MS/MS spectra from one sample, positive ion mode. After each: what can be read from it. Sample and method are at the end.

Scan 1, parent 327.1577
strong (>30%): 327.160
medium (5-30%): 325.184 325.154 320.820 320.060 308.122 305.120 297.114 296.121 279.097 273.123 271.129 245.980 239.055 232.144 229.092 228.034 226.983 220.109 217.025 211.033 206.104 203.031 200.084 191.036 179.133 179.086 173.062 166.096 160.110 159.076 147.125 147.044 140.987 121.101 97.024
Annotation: Tentative composition C20H23O4+. This scan alone may not settle the call. Observed at 3.8 min.

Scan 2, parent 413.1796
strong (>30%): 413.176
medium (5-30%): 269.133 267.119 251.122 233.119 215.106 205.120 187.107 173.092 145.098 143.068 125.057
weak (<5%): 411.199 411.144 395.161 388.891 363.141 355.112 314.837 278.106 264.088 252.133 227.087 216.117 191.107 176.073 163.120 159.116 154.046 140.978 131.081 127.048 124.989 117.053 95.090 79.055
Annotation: The ion is C18H30NaO9+. This scan alone may not settle the call. Observed at 3.8 min.

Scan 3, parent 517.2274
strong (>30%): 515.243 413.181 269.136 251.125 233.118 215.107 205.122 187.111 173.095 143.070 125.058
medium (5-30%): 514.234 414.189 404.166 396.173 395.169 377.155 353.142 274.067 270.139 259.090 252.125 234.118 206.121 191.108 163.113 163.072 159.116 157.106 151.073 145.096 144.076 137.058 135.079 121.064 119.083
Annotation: Tentative composition C24H37O12+. (p = 0.59). Observed at 3.8 min.
Peak assignments: 121.064 C8H9O+; 135.079 C9H11O+; 143.070 C7H11O3+; 159.116 C12H15+; 173.095 C12H13O+; 187.111 C13H15O+; 191.108 C12H15O2+; 205.122 C13H17O2+; 215.107 C14H15O2+; 233.118 C14H17O3+; 251.125 C14H19O4+; 269.136 C14H21O5+; 353.142 C14H25O10+ (C10H12O2 lost); 395.169 C20H27O8+ (C4H10O4 lost); 413.181 C20H29O9+ (C4H8O3 lost)

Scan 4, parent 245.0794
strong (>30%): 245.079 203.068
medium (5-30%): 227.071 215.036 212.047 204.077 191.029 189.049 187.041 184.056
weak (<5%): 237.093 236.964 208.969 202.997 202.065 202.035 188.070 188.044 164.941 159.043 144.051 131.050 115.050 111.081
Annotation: The ion is C14H13O4+. This scan alone may not settle the call. Observed at 3.8 min.

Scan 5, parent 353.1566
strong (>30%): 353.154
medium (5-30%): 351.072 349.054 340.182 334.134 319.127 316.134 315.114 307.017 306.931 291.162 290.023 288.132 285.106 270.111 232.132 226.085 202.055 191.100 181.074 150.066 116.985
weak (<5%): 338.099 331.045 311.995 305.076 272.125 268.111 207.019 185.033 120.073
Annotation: Tentative composition C16H26NaO7+. This scan alone may not settle the call. Observed at 3.9 min.

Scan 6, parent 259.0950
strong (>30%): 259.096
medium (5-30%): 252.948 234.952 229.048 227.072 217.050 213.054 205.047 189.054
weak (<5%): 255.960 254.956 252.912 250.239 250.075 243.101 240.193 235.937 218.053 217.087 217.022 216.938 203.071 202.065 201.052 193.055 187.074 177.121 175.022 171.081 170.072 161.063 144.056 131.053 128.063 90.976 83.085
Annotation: Tentative composition C15H15O4+. Observed at 4.0 min.

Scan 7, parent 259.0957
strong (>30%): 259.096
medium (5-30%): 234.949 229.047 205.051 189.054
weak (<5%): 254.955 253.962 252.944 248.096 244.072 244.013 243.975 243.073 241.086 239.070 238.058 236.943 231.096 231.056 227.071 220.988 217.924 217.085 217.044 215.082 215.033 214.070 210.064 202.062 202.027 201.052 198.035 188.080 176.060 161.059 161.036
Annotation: The ion is C15H15O4+. Observed at 4.1 min.

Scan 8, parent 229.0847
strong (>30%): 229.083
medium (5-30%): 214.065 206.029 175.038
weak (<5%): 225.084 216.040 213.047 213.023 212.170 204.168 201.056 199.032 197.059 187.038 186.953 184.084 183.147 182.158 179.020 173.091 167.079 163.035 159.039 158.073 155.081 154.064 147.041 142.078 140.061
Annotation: Mass differences fit CH4O to 197.059, C3H6 to 187.038. Observed at 4.1 min.

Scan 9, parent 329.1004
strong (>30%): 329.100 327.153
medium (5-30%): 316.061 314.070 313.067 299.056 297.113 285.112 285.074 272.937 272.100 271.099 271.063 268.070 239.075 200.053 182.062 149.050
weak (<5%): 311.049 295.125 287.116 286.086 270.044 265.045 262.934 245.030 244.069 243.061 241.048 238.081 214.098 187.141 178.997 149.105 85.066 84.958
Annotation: Tentative composition C18H17O6+. Observed at 4.1 min.

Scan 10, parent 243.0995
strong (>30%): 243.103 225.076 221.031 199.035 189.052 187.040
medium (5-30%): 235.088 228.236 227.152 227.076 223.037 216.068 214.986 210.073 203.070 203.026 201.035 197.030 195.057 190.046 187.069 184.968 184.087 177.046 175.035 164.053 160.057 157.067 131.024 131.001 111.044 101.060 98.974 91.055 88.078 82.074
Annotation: The ion is C15H15O3+. This scan alone may not settle the call. Observed at 4.2 min.

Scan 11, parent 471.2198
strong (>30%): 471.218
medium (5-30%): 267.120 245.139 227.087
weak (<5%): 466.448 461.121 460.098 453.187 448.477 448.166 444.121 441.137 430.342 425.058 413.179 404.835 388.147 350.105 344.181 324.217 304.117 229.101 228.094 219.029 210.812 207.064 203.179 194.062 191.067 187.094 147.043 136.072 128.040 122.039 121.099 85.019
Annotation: C21H36NaO10+; most likely C21H36O10 as [M+Na]+. No structure assigned. This scan alone may not settle the call. (p = 0.92). Observed at 4.2 min.
Peak assignments: 187.094 C7H16NaO4+; 191.067 C9H12NaO3+; 219.029 C11H7O5+; 227.087 C9H16NaO5+; 229.101 C18H13+; 245.139 C12H21O5+; 267.120 C12H20NaO5+; 471.218 C21H36NaO10+ (precursor)

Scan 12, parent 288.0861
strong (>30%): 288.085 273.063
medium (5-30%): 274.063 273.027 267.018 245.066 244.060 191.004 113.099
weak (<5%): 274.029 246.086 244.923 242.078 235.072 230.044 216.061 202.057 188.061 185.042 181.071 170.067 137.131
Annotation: C15H14NO5+; most likely C15H13NO5 as [M+H]+. No structure assigned. This scan alone may not settle the call. (p = 0.77). Observed at 4.2 min.
Peak assignments: 230.044 C12H8NO4+ (C3H6O lost); 244.060 C13H10NO4+ (C2H4O lost); 288.085 C15H14NO5+ (precursor)

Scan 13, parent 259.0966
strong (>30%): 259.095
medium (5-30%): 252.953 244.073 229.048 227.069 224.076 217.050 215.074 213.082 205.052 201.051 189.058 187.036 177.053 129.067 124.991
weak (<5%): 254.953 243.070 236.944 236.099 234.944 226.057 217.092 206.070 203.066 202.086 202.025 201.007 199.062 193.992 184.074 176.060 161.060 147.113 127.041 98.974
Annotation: Tentative composition C15H15O4+. Observed at 4.3 min.

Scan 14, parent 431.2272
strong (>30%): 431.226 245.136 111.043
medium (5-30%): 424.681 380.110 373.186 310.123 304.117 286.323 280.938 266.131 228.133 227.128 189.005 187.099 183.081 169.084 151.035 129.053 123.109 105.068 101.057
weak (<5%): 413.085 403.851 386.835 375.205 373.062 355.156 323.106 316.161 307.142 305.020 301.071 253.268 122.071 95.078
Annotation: Tentative composition C21H35O9+. This scan alone may not settle the call. (p = 0.70). Observed at 4.3 min.
Peak assignments: 105.068 C8H9+; 111.043 C6H7O2+; 129.053 C6H9O3+; 169.084 C9H13O3+; 183.081 C13H11O+; 227.128 C12H19O4+; 245.136 C12H21O5+ (C9H14O4 lost); 373.186 C18H29O8+ (C3H6O lost); 431.226 C21H35O9+ (precursor)

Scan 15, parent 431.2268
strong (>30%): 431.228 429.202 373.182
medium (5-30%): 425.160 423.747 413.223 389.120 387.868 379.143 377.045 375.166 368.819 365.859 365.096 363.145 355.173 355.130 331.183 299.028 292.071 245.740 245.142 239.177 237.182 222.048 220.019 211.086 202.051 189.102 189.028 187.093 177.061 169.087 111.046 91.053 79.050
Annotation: Tentative composition C21H35O9+. This scan alone may not settle the call. Some main peaks are unassigned, so the spectrum may be mixed. Observed at 4.3 min.

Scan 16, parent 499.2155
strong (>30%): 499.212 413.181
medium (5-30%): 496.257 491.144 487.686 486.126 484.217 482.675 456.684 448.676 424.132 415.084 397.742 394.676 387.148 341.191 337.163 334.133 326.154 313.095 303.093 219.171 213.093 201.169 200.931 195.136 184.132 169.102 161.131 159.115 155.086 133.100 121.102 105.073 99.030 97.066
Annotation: Mass differences fit C6H10O5 to 337.163. Low-mass fragments fit 155.086 C12H11+, 121.102 C9H13+, 97.066 C6H9O+. Observed at 4.3 min.

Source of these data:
Organism or sample type: Citrus sinensis
MS platform: maXis 4G
Preparation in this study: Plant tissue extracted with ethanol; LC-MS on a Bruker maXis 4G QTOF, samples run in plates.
Strain: Temple
Genotype: rootstock: Cleopatra Mandarin
Material: Leaf
Hlb disease rating: 4
Project: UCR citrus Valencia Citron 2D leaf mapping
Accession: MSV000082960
